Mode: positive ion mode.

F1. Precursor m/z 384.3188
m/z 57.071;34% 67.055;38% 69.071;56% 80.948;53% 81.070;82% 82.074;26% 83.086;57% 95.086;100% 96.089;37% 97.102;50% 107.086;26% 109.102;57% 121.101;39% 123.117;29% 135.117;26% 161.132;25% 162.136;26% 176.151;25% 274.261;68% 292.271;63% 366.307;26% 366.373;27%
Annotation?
The ion is C23H43O4+. What was isolated is the M+1 isotope of that ion. Confidence 0.98. RT 16.7 min.

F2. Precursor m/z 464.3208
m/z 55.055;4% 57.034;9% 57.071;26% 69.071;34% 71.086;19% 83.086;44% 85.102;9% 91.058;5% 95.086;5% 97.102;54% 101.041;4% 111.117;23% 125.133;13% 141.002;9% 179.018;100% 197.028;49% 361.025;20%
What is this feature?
Low-mass fragments fit 125.133 C9H17+, 111.117 C8H15+, 97.102 C7H13+, 95.086 C7H11+, 85.102 C6H13+, 83.086 C6H11+, 71.086 C5H11+, 69.071 C5H9+. RT 17.1 min.

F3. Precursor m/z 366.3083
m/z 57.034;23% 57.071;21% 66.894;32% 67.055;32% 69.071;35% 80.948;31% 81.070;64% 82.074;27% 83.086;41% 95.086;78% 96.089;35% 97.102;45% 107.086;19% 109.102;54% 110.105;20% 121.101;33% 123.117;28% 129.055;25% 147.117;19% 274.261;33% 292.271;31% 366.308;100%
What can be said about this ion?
Best ion formula, uncertain: C23H41O3+. What was isolated is the M+1 isotope of that ion. Confidence 0.68. RT 16.9 min.

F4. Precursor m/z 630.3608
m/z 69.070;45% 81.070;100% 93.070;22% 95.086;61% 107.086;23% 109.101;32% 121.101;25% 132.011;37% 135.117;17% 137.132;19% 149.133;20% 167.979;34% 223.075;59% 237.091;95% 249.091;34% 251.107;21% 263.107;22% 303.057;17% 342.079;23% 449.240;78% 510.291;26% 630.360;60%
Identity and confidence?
Low-mass fragments fit 149.133 C11H17+, 137.132 C10H17+, 135.117 C10H15+, 121.101 C9H13+, 109.101 C8H13+, 107.086 C8H11+, 95.086 C7H11+, 93.070 C7H9+, 81.070 C6H9+, 69.070 C5H9+. RT 16.7 min.

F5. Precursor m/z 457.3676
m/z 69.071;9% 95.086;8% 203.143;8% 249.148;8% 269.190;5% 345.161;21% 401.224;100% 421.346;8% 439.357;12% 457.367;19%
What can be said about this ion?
The ion is C30H49O3+. Some main peaks are unassigned, so the spectrum may be mixed. RT 17.1 min.

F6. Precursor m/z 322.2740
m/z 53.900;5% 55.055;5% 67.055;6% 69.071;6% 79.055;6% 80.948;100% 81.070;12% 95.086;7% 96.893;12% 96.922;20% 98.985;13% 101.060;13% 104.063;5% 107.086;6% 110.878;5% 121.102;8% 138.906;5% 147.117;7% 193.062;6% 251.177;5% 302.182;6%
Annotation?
The ion is C20H36NO2+. Some main peaks are unassigned, so the spectrum may be mixed. RT 16.5 min.

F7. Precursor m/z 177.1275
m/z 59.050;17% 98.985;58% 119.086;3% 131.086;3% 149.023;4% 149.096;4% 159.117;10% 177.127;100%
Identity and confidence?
The ion is C12H17O+. RT 16.6 min.

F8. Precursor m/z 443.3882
m/z 71.086;28% [C5H11+] 81.070;26% [C6H9+] 95.086;52% [C7H11+] 97.102;27% [C7H13+] 107.086;32% [C8H11+] 109.101;73% [C8H13+] 111.081;24% [C7H11O+] 119.086;29% [C9H11+] 121.101;51% [C9H13+] 123.117;44% [C9H15+] 133.101;36% [C10H13+] 135.117;37% [C10H15+] 149.133;24% [C11H17+] 159.117;31% [C12H15+] 175.148;35% [C13H19+] 187.148;26% [C14H19+] 191.180;24% [C14H23+] 201.164;82% [C15H21+] 203.179;31% [C15H23+] 205.195;24% [C15H25+] 407.367;100% 425.377;61%
What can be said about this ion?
Ion C30H51O2+, likely [M+H]+ of C30H50O2; structure open. Confidence 0.82. RT 16.8 min.
Ranked candidates for C30H50O2 [M+H]+: 6% CC(C)CCCC(C)C1CCC2(C)C3CCC4C(C)(C)C(=O)CCC4(C)C3C(=O)CC12C | 5% Dipterocarpol, CC(C)=CCCC(C)(O)C1CCC2(C)C1CCC1C3(C)CCC(=O)C(C)(C)C3CCC12C | 5% CC(C)CCCC(C)C1CCC2(C)C3=C(CCC12C)C1(C)CCC(O)C(C)(C)C1CC3=O | 84% other

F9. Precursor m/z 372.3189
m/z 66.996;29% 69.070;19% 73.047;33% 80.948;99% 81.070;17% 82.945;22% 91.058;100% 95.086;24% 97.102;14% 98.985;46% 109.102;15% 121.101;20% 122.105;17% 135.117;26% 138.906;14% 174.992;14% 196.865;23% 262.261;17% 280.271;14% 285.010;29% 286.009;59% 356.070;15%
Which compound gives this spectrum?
Best ion formula, uncertain: C22H43O4+. What was isolated is the M+1 isotope of that ion. RT 17.0 min.

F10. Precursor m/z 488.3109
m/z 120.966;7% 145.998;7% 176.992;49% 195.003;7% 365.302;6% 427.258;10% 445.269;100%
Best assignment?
The ion is C23H48NNaO6P+. RT 16.7 min.

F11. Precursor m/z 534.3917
m/z 60.082;6% [C3H10N+] 62.061;6% [C2H8NO+] 86.097;34% [C5H12N+] 95.086;4% [C7H11+] 104.107;100% [C5H14NO+] 125.000;13% [C2H6O4P+] 181.026;19% [C5H10O5P+] 184.073;33% [C5H15NO4P+] 240.099;21% [C8H19NO5P+] 393.336;20% 534.391;55% [precursor]
Best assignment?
A weak lead: LPC O-20:2, C28H56NO6P, [M+H]+. Confidence 0.55. RT 16.6 min.

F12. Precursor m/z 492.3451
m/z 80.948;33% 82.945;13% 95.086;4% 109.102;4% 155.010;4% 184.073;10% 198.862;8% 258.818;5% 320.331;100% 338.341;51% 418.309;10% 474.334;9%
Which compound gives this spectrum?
The ion is C25H51NO6P+. RT 16.7 min.

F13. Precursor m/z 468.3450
m/z 57.034;14% [C3H5O+] 57.071;26% [C4H9+] 62.061;100% [C2H8NO+] 71.086;34% [C5H11+] 75.045;96% [C3H7O2+] 83.086;5% [C6H11+] 85.102;26% [C6H13+] 89.060;7% 98.985;32% [H4O4P+] 99.117;7% [C7H15+] 111.117;4% [C8H15+] 124.016;6% [C2H7NO3P+] 142.027;11% [C2H9NO4P+] 155.010;13% [C3H8O5P+] 173.021;16% [C3H10O6P+] 327.325;11%
What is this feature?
Probably LPE O-18:0, C23H50NO6P, as [M+H]+. Confidence 0.70. RT 16.6 min.

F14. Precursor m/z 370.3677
m/z 74.061;100% [C3H8NO+] 80.948;16% 83.086;5% [C6H11+] 85.029;6% [C4H5O2+] 91.058;6% 97.029;5% 127.039;5% 138.906;6% 285.009;5% 370.367;13% [precursor]
Best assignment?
Ion C23H48NO2+, likely [M+H]+ of C23H47NO2; structure open. Confidence 0.75. RT 16.8 min.
Ranked candidates for C23H47NO2 [M+H]+: 11% 1-hydroxy-2,2,6,6-tetramethyl-4-tetradecoxypiperidine, CCCCCCCCCCCCCCOC1CC(C)(C)N(O)C(C)(C)C1 | 89% other

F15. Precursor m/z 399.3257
m/z 57.071;14% [C4H9+] 69.070;7% [C5H9+] 71.086;20% [C5H11+] 81.070;7% [C6H9+] 83.086;6% [C6H11+] 85.102;12% [C6H13+] 95.086;7% [C7H11+] 97.102;11% [C7H13+] 101.060;12% [C5H9O2+] 109.102;6% [C8H13+] 111.044;15% [C6H7O2+] 111.117;7% [C8H15+] 129.055;20% 147.065;8% 227.143;5% [C16H19O+ (loss of C11H24O)] 245.154;18% [C16H21O2+ (loss of C11H22)] 287.200;7% [C19H27O2+ (loss of C8H16)] 296.295;13% 353.320;5% [C26H41+ (loss of CH2O2)] 381.315;18% [C27H41O+ (loss of H2O)] 381.350;7% 399.326;100% [precursor]
What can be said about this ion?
Best ion formula, uncertain: C27H43O2+. This ion alone may not settle the call. Confidence 0.51. RT 16.9 min.

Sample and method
Organism listed for the study: Bathymodiolus antarcticus|1684310
Mass spectrometer: Q Exactive
Preparation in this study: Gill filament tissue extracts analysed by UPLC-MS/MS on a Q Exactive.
Study design: Spatial metabolomics of deep-sea mussel gill tissue hosting intracellular symbiotic bacteria. The UPLC-MS/MS assay profiles gill filament extracts from several Bathymodiolus and related mussel species, alongside blanks.
Material: gill filament
Study: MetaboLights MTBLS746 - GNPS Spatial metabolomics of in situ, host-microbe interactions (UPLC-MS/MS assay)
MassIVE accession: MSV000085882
